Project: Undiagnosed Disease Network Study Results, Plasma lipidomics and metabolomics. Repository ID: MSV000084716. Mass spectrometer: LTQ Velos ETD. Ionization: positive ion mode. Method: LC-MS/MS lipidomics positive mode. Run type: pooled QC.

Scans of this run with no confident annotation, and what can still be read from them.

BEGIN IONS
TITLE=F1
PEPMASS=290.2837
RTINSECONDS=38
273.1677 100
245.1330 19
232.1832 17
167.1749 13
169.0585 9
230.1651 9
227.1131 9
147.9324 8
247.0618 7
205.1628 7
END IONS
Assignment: Tentative composition C20H36N+. Much of the strong signal is not assigned to this ion.

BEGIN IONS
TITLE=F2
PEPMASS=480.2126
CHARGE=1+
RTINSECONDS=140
193.0972 100 C10H13N2O2+
461.1898 91
480.2114 88 C26H30N3O6+ precursor
451.2057 86
452.2166 78 C25H30N3O5+ (loss of CO)
287.1392 68 C16H19N2O3+ (loss of C10H11NO3)
299.1392 54 C17H19N2O3+ (loss of C9H11NO3)
194.0812 37 C10H12NO3+
462.1948 28
463.1856 26 C26H27N2O6+ (loss of NH3)
END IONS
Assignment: C26H30N3O6+; most likely C26H29N3O6 as [M+H]+. No structure assigned. A better scan would help confirm this.
Chance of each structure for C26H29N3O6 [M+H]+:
- C=CC1=C(C)C(=Cc2[nH]c(Cc3[nH]c(C=O)c(C)c3CCC(=O)O)c(CCC(=O)O)c2C)NC1=O 0.16
- C=CC1=C(C)C(=O)NC1=Cc1[nH]c(Cc2[nH]c(C=O)c(C)c2CCC(=O)O)c(CCC(=O)O)c1C 0.13
- other 0.71

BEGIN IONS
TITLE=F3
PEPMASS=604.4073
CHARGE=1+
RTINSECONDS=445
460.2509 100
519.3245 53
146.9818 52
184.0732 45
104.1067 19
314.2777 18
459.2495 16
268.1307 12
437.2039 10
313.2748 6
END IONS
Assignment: Small ions: 104.1067 C5H14NO+. Commonly read as 104.1067 (choline), though other structures fit.
